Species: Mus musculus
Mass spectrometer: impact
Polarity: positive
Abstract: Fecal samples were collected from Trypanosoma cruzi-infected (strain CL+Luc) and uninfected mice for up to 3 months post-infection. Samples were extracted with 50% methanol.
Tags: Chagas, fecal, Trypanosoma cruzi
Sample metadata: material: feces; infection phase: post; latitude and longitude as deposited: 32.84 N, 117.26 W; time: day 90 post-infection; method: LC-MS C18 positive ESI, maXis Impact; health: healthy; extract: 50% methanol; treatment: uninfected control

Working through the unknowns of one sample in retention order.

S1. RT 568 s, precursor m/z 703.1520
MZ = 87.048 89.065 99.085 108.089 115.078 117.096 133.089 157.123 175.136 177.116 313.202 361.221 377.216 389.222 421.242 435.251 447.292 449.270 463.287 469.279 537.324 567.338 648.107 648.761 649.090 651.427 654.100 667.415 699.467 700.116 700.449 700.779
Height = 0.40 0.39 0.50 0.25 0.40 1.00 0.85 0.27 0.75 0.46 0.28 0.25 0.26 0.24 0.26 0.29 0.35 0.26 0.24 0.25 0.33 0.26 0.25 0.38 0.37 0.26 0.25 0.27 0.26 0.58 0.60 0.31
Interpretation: Reads as siloxane background ion. A better scan would help confirm this.

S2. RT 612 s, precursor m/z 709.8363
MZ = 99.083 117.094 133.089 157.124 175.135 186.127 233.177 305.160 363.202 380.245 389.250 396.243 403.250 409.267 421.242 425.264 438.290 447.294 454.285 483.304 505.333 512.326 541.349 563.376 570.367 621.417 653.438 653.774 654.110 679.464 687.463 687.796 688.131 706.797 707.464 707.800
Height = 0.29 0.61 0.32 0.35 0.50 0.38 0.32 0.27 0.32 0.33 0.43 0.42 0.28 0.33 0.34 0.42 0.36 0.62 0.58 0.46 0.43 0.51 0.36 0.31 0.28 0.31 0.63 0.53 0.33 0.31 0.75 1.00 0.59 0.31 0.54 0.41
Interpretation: Mass differences fit C4H8 to 653.774.

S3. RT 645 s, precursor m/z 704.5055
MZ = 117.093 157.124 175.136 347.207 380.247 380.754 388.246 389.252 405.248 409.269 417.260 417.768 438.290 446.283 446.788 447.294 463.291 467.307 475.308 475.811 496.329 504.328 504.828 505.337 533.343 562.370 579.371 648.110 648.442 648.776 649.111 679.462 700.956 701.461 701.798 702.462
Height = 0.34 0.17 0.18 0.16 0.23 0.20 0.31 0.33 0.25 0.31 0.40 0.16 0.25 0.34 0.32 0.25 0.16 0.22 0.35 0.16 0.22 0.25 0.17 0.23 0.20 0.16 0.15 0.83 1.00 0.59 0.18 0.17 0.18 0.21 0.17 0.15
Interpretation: Mass differences fit C4H8 to 648.442.

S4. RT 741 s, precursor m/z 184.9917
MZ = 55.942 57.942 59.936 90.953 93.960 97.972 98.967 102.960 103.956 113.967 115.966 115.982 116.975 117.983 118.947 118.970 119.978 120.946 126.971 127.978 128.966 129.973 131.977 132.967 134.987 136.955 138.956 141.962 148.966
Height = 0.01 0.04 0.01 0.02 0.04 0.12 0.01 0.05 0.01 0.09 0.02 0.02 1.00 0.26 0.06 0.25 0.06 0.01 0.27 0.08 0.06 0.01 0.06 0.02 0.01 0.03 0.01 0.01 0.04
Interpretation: Reads as inorganic or metal-containing ion.

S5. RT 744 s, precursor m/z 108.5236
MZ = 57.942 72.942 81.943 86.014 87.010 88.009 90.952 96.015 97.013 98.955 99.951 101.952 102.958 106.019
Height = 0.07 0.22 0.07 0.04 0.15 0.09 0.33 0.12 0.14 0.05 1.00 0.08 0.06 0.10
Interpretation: Reads as inorganic or metal-containing ion.
